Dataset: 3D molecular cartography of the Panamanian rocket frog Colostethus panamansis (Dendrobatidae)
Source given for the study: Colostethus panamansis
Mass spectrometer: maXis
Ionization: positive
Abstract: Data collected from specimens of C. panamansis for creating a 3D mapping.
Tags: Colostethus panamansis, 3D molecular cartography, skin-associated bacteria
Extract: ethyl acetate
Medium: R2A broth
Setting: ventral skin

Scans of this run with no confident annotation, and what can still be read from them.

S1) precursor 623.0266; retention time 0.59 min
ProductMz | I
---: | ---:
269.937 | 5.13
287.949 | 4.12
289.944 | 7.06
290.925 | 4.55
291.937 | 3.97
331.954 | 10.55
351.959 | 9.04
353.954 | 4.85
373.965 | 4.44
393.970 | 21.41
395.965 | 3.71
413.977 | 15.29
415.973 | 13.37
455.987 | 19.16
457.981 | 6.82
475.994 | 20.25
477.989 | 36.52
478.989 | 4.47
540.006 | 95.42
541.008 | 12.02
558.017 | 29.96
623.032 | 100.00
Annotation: Likely inorganic or metal-containing ion. Estimated probability 0.80.

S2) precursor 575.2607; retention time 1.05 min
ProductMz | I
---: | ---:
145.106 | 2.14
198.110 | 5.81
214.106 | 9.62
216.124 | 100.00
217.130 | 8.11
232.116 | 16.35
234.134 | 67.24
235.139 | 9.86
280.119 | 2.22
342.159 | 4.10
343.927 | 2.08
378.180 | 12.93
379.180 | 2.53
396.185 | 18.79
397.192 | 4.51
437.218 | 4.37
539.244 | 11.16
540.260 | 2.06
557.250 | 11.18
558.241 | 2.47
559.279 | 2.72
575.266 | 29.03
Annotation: Precursor loses H2O to 557.250. Tentative formulas, best first: C29H39N2O10+ (90% of fragment height).

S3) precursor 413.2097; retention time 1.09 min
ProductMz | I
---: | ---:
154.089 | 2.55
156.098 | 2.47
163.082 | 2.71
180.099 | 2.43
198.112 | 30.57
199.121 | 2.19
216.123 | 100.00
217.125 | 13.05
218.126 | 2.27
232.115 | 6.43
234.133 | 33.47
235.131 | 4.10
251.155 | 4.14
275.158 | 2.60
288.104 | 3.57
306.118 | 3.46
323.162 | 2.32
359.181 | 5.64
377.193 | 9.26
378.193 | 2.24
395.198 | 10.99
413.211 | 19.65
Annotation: Precursor loses H2O to 395.198. C16H33N2O10+; most likely C16H32N2O10 as [M+H]+. No structure assigned. A better scan would help confirm this. Estimated probability 0.88.

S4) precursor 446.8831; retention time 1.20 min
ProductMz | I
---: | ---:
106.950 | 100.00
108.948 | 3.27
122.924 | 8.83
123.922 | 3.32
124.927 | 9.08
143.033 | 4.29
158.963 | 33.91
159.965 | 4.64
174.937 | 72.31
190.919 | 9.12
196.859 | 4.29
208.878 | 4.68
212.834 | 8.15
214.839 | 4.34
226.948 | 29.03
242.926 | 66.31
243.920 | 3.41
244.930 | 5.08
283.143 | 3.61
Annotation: Likely inorganic or metal-containing ion. Estimated probability 0.80.

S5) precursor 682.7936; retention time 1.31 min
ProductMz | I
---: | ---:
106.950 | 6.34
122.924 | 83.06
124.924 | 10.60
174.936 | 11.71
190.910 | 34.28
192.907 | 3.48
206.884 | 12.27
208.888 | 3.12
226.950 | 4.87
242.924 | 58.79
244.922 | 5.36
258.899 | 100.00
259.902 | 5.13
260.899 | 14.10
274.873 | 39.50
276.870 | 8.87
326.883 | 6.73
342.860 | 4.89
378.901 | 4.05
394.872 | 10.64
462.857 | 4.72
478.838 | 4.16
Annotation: Likely inorganic or metal-containing ion. Estimated probability 0.80.

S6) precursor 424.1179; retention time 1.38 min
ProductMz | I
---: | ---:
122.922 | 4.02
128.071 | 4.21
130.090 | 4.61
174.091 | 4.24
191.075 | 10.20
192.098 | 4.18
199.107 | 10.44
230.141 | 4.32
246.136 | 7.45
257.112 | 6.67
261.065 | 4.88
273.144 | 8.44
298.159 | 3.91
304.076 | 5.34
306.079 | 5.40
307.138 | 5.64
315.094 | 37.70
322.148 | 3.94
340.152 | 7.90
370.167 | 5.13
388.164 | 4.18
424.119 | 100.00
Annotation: Tentative formulas, best first: C18H22N3O7S+ (80% of fragment height).

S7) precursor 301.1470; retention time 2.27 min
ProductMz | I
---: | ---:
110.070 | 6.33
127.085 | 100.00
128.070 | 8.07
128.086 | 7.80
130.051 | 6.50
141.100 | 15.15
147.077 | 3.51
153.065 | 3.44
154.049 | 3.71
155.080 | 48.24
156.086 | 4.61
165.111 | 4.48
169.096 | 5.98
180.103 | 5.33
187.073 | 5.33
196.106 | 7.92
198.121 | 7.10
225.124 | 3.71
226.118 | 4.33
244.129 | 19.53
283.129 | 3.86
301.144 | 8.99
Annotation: Ion formula probably C12H21N4O5+. A better scan would help confirm this. Estimated probability 0.58.

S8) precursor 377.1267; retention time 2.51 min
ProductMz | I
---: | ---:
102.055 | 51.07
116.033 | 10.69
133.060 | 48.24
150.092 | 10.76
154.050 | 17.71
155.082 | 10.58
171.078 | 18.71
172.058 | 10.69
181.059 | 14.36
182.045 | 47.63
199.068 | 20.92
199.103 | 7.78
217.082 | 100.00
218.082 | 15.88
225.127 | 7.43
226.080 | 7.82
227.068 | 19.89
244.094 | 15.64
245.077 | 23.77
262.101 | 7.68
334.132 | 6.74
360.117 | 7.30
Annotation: Ion formula probably C13H21N4O9+. A better scan would help confirm this. Estimated probability 0.51.
Structure candidates for C13H20N4O9 [M+H]+, most likely first: Asp-Glu-Asn, NC(=O)CC(NC(=O)C(CCC(=O)O)NC(=O)C(N)CC(=O)O)C(=O)O: 0.28 | something else: 0.72

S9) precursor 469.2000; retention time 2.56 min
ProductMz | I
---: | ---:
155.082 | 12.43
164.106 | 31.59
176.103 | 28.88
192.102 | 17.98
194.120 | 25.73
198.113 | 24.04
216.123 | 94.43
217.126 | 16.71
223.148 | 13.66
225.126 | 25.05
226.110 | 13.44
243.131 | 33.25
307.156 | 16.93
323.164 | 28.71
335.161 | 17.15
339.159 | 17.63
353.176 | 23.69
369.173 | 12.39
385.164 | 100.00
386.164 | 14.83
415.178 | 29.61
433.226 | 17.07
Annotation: Precursor loses HCl to 433.226.

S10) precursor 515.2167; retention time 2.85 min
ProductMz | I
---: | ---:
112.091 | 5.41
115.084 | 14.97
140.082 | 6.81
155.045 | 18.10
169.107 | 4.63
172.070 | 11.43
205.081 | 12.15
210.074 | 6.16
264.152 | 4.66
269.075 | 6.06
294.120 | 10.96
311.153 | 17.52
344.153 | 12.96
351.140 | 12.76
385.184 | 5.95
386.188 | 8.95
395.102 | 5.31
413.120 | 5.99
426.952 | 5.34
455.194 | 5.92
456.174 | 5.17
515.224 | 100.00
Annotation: Precursor loses C2H4O2 to 455.194.

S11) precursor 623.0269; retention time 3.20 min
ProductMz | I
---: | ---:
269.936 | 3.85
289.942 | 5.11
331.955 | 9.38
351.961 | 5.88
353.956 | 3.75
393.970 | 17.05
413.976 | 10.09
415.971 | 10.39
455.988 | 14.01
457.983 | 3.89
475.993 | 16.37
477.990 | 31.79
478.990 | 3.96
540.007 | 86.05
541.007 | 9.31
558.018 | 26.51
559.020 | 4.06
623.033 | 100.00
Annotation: Likely inorganic or metal-containing ion. Estimated probability 0.80.

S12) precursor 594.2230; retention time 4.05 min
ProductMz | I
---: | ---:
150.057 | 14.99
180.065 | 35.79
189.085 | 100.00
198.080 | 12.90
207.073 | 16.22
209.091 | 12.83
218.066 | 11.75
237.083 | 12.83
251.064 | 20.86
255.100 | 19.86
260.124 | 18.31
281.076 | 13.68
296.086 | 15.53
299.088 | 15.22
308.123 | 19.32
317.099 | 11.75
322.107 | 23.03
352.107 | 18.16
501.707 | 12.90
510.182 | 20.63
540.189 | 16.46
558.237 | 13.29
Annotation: Precursor loses 3 H2O to 540.189. Tentative formulas, best first: C28H37ClN3O9+ (92% of fragment height).

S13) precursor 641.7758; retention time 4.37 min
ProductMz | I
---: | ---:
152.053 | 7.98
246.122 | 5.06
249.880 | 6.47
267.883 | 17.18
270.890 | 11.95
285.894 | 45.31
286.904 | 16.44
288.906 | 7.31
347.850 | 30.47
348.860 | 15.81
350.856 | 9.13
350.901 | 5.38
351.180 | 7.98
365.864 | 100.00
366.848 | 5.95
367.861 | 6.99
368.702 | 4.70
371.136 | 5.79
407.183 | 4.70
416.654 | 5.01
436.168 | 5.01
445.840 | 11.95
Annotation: Likely inorganic or metal-containing ion. A better scan would help confirm this. Estimated probability 0.78.

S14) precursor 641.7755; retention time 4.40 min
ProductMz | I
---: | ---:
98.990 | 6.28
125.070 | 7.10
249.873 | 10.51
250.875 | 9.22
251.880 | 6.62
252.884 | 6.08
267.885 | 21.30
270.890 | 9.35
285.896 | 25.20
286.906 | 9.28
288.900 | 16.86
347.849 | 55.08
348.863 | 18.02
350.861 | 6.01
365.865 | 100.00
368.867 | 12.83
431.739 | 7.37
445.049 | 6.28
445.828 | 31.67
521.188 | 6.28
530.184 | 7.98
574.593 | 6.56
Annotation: Likely inorganic or metal-containing ion. Estimated probability 0.80.

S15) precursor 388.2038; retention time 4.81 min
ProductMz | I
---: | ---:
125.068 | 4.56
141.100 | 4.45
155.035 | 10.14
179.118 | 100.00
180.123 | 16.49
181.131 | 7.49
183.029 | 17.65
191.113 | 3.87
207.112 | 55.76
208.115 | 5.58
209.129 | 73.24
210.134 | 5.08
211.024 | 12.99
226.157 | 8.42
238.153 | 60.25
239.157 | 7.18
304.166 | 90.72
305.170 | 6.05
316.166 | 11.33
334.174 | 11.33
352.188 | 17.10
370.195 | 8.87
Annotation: Precursor loses 3 H2O to 334.174. Tentative formulas, best first: C17H30N3O7+ (92% of fragment height).

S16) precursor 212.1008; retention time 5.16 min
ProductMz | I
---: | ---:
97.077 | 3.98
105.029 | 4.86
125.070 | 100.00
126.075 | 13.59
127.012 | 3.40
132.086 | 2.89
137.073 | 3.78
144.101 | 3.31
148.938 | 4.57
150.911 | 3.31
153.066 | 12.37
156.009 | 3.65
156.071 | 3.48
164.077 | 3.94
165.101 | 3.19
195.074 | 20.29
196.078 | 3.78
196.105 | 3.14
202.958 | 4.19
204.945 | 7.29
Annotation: Precursor loses NH3 to 195.074. C9H14N3O3+; most likely C9H13N3O3 as [M+H]+. No structure assigned. A better scan would help confirm this. Estimated probability 0.81.

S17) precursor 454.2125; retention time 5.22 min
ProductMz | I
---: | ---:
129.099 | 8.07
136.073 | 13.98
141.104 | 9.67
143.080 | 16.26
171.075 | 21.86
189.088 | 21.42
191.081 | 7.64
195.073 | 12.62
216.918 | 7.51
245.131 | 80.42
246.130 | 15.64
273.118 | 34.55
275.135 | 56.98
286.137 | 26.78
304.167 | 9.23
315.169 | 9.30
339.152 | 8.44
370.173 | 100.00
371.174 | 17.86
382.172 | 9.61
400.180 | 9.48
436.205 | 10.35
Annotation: Precursor loses H2O to 436.205. Fragments with one fitting formula: 141.104 C7H13N2O+. Tentative formulas, best first: C20H32N5O5S+ (97% of fragment height).

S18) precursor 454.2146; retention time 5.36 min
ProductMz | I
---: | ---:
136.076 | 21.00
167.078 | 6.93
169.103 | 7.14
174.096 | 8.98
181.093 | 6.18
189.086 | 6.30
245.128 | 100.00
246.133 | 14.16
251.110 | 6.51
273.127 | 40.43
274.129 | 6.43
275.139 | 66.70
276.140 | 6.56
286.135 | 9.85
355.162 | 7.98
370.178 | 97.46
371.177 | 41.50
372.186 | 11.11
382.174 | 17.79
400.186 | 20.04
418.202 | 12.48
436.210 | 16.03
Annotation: Precursor loses 3 H2O to 400.186. Tentative formulas, best first: C25H32N3O3S+ (96% of fragment height).

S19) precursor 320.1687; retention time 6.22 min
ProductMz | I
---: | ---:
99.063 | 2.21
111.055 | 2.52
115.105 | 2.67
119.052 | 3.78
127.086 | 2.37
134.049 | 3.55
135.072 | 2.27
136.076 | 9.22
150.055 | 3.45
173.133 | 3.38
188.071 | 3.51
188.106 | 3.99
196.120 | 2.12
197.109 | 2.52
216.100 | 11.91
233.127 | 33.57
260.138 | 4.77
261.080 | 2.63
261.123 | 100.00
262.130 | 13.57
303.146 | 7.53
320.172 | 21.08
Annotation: Tentatively N=C(N)NCCCC1NC(=O)C(Cc2ccc(O)cc2)NC1=O or a related isomer (C15H21N5O3, [M+H]+). Estimated probability 0.64.
Structure candidates for C15H21N5O3 [M+H]+, most likely first: N=C(N)NCCCC1NC(=O)C(Cc2ccc(O)cc2)NC1=O: 0.64 | something else: 0.36

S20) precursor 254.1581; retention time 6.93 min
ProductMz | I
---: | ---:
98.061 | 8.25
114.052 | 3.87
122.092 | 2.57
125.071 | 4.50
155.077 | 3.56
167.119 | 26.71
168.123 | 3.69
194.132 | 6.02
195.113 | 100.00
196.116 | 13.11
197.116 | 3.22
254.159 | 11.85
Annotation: Ion formula probably C11H20N5O2+. A better scan would help confirm this. Estimated probability 0.72.
Structure candidates for C11H19N5O2 [M+H]+, most likely first: Verpacamide A, NC(N)=NCCCC1NC(=O)C2CCCN2C1=O: 0.43 | something else: 0.57

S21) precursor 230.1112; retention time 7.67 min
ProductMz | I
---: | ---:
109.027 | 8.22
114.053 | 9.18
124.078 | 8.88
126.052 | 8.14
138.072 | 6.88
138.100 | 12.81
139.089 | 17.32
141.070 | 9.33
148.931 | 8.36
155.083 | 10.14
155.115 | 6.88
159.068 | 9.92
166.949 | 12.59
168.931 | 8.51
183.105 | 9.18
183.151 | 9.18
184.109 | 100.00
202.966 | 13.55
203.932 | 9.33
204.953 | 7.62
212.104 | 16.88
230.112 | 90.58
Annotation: Ion formula probably C9H16N3O4+. A better scan would help confirm this. Estimated probability 0.72.

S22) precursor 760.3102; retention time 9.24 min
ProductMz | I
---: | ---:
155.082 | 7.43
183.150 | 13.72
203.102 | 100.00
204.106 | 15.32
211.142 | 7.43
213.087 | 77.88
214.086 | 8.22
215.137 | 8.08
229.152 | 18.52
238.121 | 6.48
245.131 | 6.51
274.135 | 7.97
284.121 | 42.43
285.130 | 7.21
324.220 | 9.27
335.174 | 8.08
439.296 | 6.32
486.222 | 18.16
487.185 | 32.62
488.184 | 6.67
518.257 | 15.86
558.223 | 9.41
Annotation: C34H46N7O13+; most likely C34H45N7O13 as [M+H]+. No structure assigned. Estimated probability 0.80.
Structure candidates for C34H45N7O13 [M+H]+, most likely first: CC(NC(=O)C(CC(=O)O)NC(=O)C1CCCN1C(=O)C(Cc1ccc(O)cc1)NC(=O)C1CCC(=O)N1)C(=O)N1CCCC1C(=O)NC(CO)C(=O)O (in silico): 0.17 | something else: 0.83
